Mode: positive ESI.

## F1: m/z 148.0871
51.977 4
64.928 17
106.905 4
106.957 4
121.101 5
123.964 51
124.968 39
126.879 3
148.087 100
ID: Best ion formula, uncertain: C8H10N3+. Much of the strong signal is not assigned to this ion. Retention time: 10.0 min.

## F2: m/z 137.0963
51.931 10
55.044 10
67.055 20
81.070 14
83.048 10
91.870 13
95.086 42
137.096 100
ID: Ion C9H13O+, likely [M+H]+ of C9H12O; structure open. Confidence 0.74. Retention time: 9.7 min.
Peak formulas, by exact mass: 137.096: C9H13O+ (precursor) | 95.086: C7H11+ | 81.070: C6H9+ | 67.055: C5H7+
Chance of each structure for C9H12O [M+H]+: spiro[3-oxatricyclo[3.2.1.02,4]octane-6,1'-cyclopropane], C1C2CC3(CC3)C1C1OC21, p=9% | 2-methyltricyclo[3.2.1.02,4]octan-8-one, CC12CC1C1CCC2C1=O, p=4% | other, p=87%

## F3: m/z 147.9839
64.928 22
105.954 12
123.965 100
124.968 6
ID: Likely inorganic or metal-containing ion. Confidence 0.80. Retention time: 9.6 min.

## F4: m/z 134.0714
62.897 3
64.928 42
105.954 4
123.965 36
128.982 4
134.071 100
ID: Composition C7H8N3+; not identified further. Retention time: 10.0 min.

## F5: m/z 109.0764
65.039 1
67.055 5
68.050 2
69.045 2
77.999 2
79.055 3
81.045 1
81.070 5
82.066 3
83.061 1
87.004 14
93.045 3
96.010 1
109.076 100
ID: Ion C6H9N2+, likely [M+H]+ of C6H8N2; structure open. Retention time: 9.3 min.

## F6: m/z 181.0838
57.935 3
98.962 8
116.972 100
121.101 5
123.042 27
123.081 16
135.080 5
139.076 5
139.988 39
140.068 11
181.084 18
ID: Best ion formula, uncertain: C8H14NaO3+. This spectrum alone may not be enough to confirm it. Much of the strong signal is not assigned to this ion. Retention time: 8.8 min.

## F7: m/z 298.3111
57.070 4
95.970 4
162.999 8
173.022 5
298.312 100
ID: Composition C19H40NO+; not identified further. Retention time: 8.6 min.

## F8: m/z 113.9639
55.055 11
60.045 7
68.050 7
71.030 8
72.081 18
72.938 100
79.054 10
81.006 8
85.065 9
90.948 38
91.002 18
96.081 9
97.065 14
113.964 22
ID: Likely inorganic or metal-containing ion. Confidence 0.80. Retention time: 9.0 min.

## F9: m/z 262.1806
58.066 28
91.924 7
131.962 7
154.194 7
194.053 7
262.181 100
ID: Best ion formula, uncertain: C16H24NO2+. Confidence 0.81. Retention time: 9.1 min.
Peak formulas, by exact mass: 262.181: C16H24NO2+ (precursor) | 58.066: C3H8N+
Chance of each structure for C16H25NO3 [M+H-H2O]+: Axomadol, COc1cccc(C2(O)CC(O)CCC2CN(C)C)c1, p=30% | other, p=70%

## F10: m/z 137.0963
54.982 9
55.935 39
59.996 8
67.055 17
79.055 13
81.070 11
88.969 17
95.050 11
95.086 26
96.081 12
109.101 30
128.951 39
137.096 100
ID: Composition C9H13O+; not identified further. Retention time: 8.6 min.

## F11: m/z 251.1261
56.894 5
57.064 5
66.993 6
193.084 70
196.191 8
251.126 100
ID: Best ion formula, uncertain: C12H20NaO4+. Confidence 0.88. Retention time: 9.7 min.
Peak formulas, by exact mass: 251.126: C12H20NaO4+ (precursor) | 193.084: C9H14NaO3+

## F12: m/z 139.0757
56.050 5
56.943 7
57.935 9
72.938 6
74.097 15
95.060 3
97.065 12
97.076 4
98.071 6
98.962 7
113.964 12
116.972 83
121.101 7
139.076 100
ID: Ion C8H11O2+, likely [M+H]+ of C8H10O2; structure open. Retention time: 9.2 min.

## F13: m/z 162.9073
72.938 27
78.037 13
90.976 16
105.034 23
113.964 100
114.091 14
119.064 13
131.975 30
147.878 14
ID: Likely inorganic or metal-containing ion. Confidence 0.80. Retention time: 9.1 min.

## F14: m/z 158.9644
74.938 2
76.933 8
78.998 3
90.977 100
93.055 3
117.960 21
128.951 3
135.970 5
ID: Likely inorganic or metal-containing ion. Confidence 0.80. Retention time: 8.5 min.

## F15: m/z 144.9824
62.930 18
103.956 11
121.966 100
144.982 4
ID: Likely inorganic or metal-containing ion. Confidence 0.80. Retention time: 10.0 min.

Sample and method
Species: Pseudomonas psychrophila
MS platform: Q Exactive
Preparation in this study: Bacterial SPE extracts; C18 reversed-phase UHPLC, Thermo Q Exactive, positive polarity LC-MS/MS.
This injection: method: C18 RP, positive, Q Exactive
Title: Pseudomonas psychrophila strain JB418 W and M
Keywords: bacteria, cheese culture
